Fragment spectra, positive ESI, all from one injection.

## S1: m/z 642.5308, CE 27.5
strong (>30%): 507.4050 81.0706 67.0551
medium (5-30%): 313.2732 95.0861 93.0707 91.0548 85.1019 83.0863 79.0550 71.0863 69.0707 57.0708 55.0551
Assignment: Small ions: 95.0861 C7H11+, 91.0548 C7H7+, 85.1019 C6H13+. No formula scored well. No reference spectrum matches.

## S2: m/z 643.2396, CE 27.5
strong (>30%): 643.2389 [C34H35N4O9+ (precursor)] 583.2191 [C32H31N4O7+ (loss of C2H4O2)] 555.2244 [C31H31N4O6+ (loss of C3H4O3)] 441.1931
medium (5-30%): 615.2448 [C33H35N4O8+ (loss of CO)] 496.1707 481.1471 469.1881 468.1792 467.1718 453.1534 [C23H23N3O7+•] 439.1357 426.1694 425.1630
Assignment: Ion C34H35N4O9+, likely [M+H]+ of C34H34N4O9; structure open.

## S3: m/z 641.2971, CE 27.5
strong (>30%): 623.2863 [C36H39N4O6+ (loss of H2O)]
medium (5-30%): 641.2956 [C36H41N4O7+ (precursor)] 609.2711 [C35H37N4O6+ (loss of CH4O)] 605.2761 [C36H37N4O5+ (loss of 2 H2O)] 591.2599 [C35H35N4O5+ (loss of CH6O2)] 579.2963 [C35H39N4O4+ (loss of CH2O3)] 550.2578 [C30H36N3O7+ (loss of C6H5N)] 549.2495 [C33H33N4O4+ (loss of C3H8O3)] 547.2706 545.2546 487.2530 477.2288 434.2457 [C26H32N3O3+] 422.2448 [C25H32N3O3+]
Assignment: Ion C36H41N4O7+, likely [M+H]+ of C36H40N4O7; structure open. Likely class: Tetrapyrroles and derivatives.

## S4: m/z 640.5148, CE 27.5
strong (>30%): 507.4050 [C31H55O5+ (loss of C6H15NO2)] 313.2737 [C19H37O3+] 275.2006 [C18H27O2+] 119.0859 [C9H11+] 105.0705 [C8H9+] 95.0861 [C7H11+] 93.0705 [C7H9+] 91.0549 [C7H7+] 81.0705 [C6H9+] 79.0549 [C6H7+] 71.0864 [C5H11+] 69.0708 [C5H9+] 67.0551 [C5H7+] 57.0708 [C4H9+]
Assignment: Ion C37H70NO7+, likely [M+NH4]+ of C37H66O7; structure open.

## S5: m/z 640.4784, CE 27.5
strong (>30%): 640.4792 [C36H66NO8+ (precursor)] 236.1494 [C10H22NO5+] 58.0661 [C3H8N+]
medium (5-30%): 622.4697 [C36H64NO7+ (loss of H2O)] 474.3791 [C26H52NO6+ (loss of C10H14O2)] 456.3687 [C26H50NO5+ (loss of C10H16O3)] 144.1022 [C7H14NO2+] 105.0705 [C8H9+] 79.0551 [C6H7+] 60.0817 [C3H10N+] 59.0739
weak (<5%): 384.2384 [C20H34NO6+] 57.0708 [C4H9+] 57.0345 [C3H5O+]
Assignment: Ion formula probably C36H66NO8+.

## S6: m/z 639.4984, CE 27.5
strong (>30%): 639.4986 [C41H67O5+ (precursor)] 131.0857 [C10H11+] 119.0858 [C9H11+] 105.0704 [C8H9+] 95.0861 [C7H11+] 93.0705 [C7H9+] 91.0548 [C7H7+] 81.0706 [C6H9+] 79.0549 [C6H7+] 67.0551 [C5H7+]
medium (5-30%): 145.1012 [C11H13+] 133.1013 [C10H13+] 121.1014 [C9H13+] 107.0860 [C8H11+]
Assignment: Ion formula probably C41H67O5+.

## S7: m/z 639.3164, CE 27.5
strong (>30%): 163.0390 [C9H7O3+] 81.0706 [C6H9+]
medium (5-30%): 261.2215 [C18H29O+] 181.0497 [C9H9O4+] 161.1325 [C12H17+] 147.1169 [C11H15+] 145.0284 [C9H5O2+] 135.1169 [C10H15+] 135.0442 [C8H7O2+] 121.1015 [C9H13+] 95.0861 [C7H11+] 93.0704 [C7H9+] 79.0549 [C6H7+] 67.0551 [C5H7+]
Assignment: Ion formula probably C36H47O10+.

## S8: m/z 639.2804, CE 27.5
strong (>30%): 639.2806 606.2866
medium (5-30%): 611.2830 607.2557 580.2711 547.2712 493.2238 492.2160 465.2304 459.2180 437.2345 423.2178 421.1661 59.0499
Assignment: Precursor loses CH4O to 607.2557, C6H10O4 to 493.2238, C6H12O6 to 459.2180. No formula scored well. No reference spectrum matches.

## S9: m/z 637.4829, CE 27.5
strong (>30%): 637.4812 [C41H65O5+ (precursor)] 605.2765 545.2554 285.2216 [C20H29O+] 131.0856 [C10H11+] 119.0859 [C9H11+] 117.0703 [C9H9+] 105.0704 [C8H9+] 95.0861 [C7H11+] 93.0704 [C7H9+] 91.0548 [C7H7+] 81.0706 [C6H9+] 79.0549 [C6H7+] 67.0551 [C5H7+]
Assignment: Ion formula probably C41H65O5+.

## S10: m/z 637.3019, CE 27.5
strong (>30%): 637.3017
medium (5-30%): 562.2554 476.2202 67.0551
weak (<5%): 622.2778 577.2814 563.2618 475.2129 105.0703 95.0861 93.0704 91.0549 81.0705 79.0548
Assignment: Precursor loses C2H4O2 to 577.2814. Small ions: 105.0703 C8H9+, 95.0861 C7H11+, 93.0704 C7H9+, 91.0549 C7H7+, 81.0705 C6H9+, 79.0548 C6H7+. No formula scored well. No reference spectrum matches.

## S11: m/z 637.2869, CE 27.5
strong (>30%): 261.0873 [C13H13N2O4+] 122.0968 [C8H12N+]
medium (5-30%): 619.2766 [C33H39N4O8+ (loss of H2O)] 601.2676 [C33H37N4O7+ (loss of 2 H2O)] 482.1910 464.1825 [C25H26N3O6+ (loss of C8H15NO3)] 456.2137 [C24H30N3O6+ (loss of C9H11NO3)] 454.1974 [C24H28N3O6+ (loss of C9H13NO3)] 398.1722 [C21H24N3O5+] 204.1022 [C12H14NO2+] 164.0708 [C9H10NO2+] 150.0916 [C9H12NO+] 136.0759 [C8H10NO+] 107.0735 [C7H9N+•]
Assignment: Ion formula probably C33H41N4O9+.

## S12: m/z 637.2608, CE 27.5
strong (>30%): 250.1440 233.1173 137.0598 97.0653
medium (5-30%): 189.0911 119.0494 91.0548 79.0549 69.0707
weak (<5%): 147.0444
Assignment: Small ions: 97.0653 C6H9O+, 91.0548 C7H7+, 79.0549 C6H7+. Tentative formulas, best first: C30H41N2O13+ 0.21. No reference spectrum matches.

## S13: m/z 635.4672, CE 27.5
strong (>30%): 635.4686 [C41H63O5+ (precursor)] 335.2581 [C21H35O3+] 151.1118 [C10H15O+] 119.0858 [C9H11+] 117.0701 [C9H9+] 105.0703 [C8H9+] 99.0809 [C6H11O+] 95.0861 [C7H11+] 93.0705 [C7H9+] 91.0548 [C7H7+] 81.0706 [C6H9+] 79.0549 [C6H7+] 71.0863 [C5H11+] 67.0551 [C5H7+]
Assignment: Ion formula probably C41H63O5+.

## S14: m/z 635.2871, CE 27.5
strong (>30%): 635.2869 [C37H39N4O6+ (precursor)] 607.2918 [C36H39N4O5+ (loss of CO)]
medium (5-30%): 606.2853 [C36H38N4O5+•] 547.2712 [C34H35N4O3+ (loss of C3H4O3)] 519.2350 461.2356 [C30H29N4O+ (loss of C7H10O5)] 460.2266 459.2203 445.2004 [C26H27N3O4+•] 431.1804 [C34H23+] 430.1773 [C25H24N3O4+] 417.2155
weak (<5%): 591.2614 [C35H35N4O5+ (loss of C2H4O)] 577.2432
Assignment: Ion C37H39N4O6+, likely [M+H]+ of C37H38N4O6; structure open.

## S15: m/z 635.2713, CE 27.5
strong (>30%): 617.2609 [C33H37N4O8+ (loss of H2O)] 261.0873 [C13H13N2O4+]
medium (5-30%): 589.2680 [C32H37N4O7+ (loss of CH2O2)] 480.1768 [C25H26N3O7+ (loss of C8H13NO2)] 468.1767 [C24H26N3O7+ (loss of C9H13NO2)] 406.1768 [C23H24N3O4+] 398.1711 [C21H24N3O5+] 331.0928 [C16H15N2O6+] 313.0822 [C16H13N2O5+] 285.0872 [C15H13N2O4+] 257.0924 [C14H13N2O3+] 220.0972 [C12H14NO3+] 217.0974 [C12H13N2O2+] 202.0737 [C11H10N2O2+•]
Assignment: Ion formula probably C33H39N4O9+. The call may need more than this one scan.

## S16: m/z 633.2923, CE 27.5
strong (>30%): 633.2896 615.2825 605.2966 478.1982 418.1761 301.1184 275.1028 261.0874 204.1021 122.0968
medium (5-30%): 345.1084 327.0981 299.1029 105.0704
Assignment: Precursor loses H2O to 615.2825. Small ions: 122.0968 C8H12N+, 105.0704 C8H9+. Tentative formulas, best first: C34H41N4O8+ 0.33. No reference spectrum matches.

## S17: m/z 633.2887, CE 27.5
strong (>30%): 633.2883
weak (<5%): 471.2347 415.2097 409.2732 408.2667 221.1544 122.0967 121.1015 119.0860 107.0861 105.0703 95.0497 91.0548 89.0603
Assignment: Small ions: 122.0967 C8H12N+, 121.1015 C9H13+, 119.0860 C9H11+, 107.0861 C8H11+, 105.0703 C8H9+, 95.0497 C6H7O+, 91.0548 C7H7+, 89.0603 C4H9O2+. No formula scored well. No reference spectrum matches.

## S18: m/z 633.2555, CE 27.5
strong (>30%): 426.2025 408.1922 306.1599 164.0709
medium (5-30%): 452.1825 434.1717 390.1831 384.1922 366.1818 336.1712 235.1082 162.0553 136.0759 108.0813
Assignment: Small ions: 136.0759 C8H10NO+, 108.0813 C7H10N+. Tentative formulas, best first: C33H37N4O9+ 0.28. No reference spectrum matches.

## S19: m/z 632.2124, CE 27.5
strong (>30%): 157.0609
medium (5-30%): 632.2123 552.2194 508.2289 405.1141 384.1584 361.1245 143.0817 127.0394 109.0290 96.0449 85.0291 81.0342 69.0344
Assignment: Small ions: 157.0609 C6H9N2O3+, 143.0817 C6H11N2O2+, 127.0394 C6H7O3+, 109.0290 C6H5O2+, 96.0449 C5H6NO+, 85.0291 C4H5O2+. No formula scored well. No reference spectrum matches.

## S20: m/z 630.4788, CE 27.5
strong (>30%): 133.0861 [C6H13O3+] 89.0603 [C4H9O2+] 57.0708 [C4H9+]
medium (5-30%): 287.2581 [C17H35O3+] 243.2320 [C15H31O2+] 177.1123 [C8H17O4+] 117.0913 [C6H13O2+] 87.0447 [C4H7O2+] 85.1019 [C6H13+] 73.0656 [C4H9O+] 71.0864 [C5H11+]
weak (<5%): 613.4506 199.2056 [C13H27O+] 99.1174 [C7H15+]
Assignment: [M+NH4]+ of C31H64O11; a weak lead is CCCCCCCCCCCOCCOCCOCCOCCOCCOCCOCCOCCOCCOCCO or something close to it. Likely class: Organooxygen compounds.
Structure candidates for C31H64O11 [M+NH4]+, most likely first: CCCCCCCCCCCOCCOCCOCCOCCOCCOCCOCCOCCOCCOCCO: 60%; other: 40%

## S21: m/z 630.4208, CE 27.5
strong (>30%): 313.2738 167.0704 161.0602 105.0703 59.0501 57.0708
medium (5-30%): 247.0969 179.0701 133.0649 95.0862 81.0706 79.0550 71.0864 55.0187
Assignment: Small ions: 105.0703 C8H9+, 95.0862 C7H11+. No formula scored well. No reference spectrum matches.

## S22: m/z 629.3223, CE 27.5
strong (>30%): 629.3221 [C37H45N2O7+ (precursor)] 302.1750 [C18H24NO3+] 270.1489 [C17H20NO2+] 216.1020 [C13H14NO2+] 209.1326 [C16H17+] 179.0856 [C14H11+]
medium (5-30%): 252.1384 [C17H18NO+] 242.0813 [C14H12NO3+] 194.1093 [C15H14+•] 165.0700 [C13H9+] 143.0856 [C11H11+] 128.0623 [C10H8+•] 79.0549 [C6H7+] 67.0551 [C5H7+]
Assignment: Tentatively COC1CCC2(CC1)NC(=O)C(c1cc(C)ccc1C)=C2OC(=O)OC1=C(c2cc(C)ccc2C)C(=O)NC12CCC(OC)CC2 (C37H44N2O7, [M+H]+).
Structure candidates for C37H44N2O7 [M+H]+, most likely first: COC1CCC2(CC1)NC(=O)C(c1cc(C)ccc1C)=C2OC(=O)OC1=C(c2cc(C)ccc2C)C(=O)NC12CCC(OC)CC2: 66%; other: 34%

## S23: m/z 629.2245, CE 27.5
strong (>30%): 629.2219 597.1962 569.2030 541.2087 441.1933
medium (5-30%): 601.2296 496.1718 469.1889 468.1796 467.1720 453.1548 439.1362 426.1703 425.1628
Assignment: Precursor loses CO to 601.2296, C6H10O5 to 467.1720. No formula scored well. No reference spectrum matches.

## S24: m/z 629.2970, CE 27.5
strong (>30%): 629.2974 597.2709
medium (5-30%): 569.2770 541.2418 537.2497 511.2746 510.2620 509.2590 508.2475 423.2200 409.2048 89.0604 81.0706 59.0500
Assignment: Precursor loses CH4O to 597.2709, C2H4O2 to 569.2770. Small ions: 89.0604 C4H9O2+. No formula scored well. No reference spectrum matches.

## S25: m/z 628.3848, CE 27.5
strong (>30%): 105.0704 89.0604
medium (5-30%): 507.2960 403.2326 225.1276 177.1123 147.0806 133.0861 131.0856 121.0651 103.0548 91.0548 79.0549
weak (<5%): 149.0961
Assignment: Tentative formulas, best first: C36H54NO8+ 0.88. Assuming C36H54NO8+: assigned ions: 507.2960 C28H43O8+, 403.2326 C20H35O8+, 225.1276 C16H17O+, 149.0961 C10H13O+, 147.0806 C10H11O+, 131.0856 C10H11+, 121.0651 C8H9O+, 105.0704 C8H9+, 103.0548 C8H7+, 91.0548 C7H7+, 79.0549 C6H7+. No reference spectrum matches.

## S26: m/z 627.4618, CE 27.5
strong (>30%): 609.4520 [C39H61O5+ (loss of H2O)] 335.2580 [C21H35O3+] 275.2008 [C18H27O2+] 219.1746 [C15H23O+] 119.0858 [C9H11+] 107.0860 [C8H11+] 105.0703 [C8H9+] 95.0861 [C7H11+] 93.0705 [C7H9+] 91.0548 [C7H7+] 81.0706 [C6H9+] 79.0549 [C6H7+] 67.0551 [C5H7+]
medium (5-30%): 133.1014 [C10H13+]
Assignment: Ion formula probably C39H63O6+.

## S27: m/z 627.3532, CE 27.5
strong (>30%): 163.0391 [C9H7O3+] 147.0441 [C9H7O2+]
medium (5-30%): 145.0285 [C9H5O2+] 135.0443 [C8H7O2+] 121.1015 [C9H13+] 119.0495 [C8H7O+] 117.0338 [C8H5O+] 109.1015 [C8H13+] 95.0861 [C7H11+] 93.0705 [C7H9+] 91.0549 [C7H7+] 81.0706 [C6H9+] 79.0550 [C6H7+] 67.0551 [C5H7+]
Assignment: Ion formula probably C36H51O9+.

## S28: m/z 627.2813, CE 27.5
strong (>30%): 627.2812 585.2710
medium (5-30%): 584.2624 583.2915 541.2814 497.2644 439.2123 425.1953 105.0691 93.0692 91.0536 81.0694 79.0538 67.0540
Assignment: Precursor loses C2H2O to 585.2710, CO2 to 583.2915, C3H2O3 to 541.2814. Small ions: 67.0540 C5H7+. No formula scored well. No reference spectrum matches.

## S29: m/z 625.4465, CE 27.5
strong (>30%): 625.4469 [C39H61O6+ (precursor)] 291.1955 [C18H27O3+] 105.0703 [C8H9+] 93.0705 [C7H9+] 91.0548 [C7H7+] 81.0706 [C6H9+] 79.0549 [C6H7+] 69.0707 [C5H9+] 67.0550 [C5H7+]
medium (5-30%): 223.1328 [C13H19O3+] 119.0858 [C9H11+] 107.0860 [C8H11+] 95.0861 [C7H11+] 55.0551 [C4H7+]
Assignment: Ion formula probably C39H61O6+.

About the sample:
Study organism: Adiantum capillus-veneris
Mass spectrometer: Q Exactive
Data set: Reference metabolome of Adiantum capillus-veneris, several tissues, redundant spectra removed
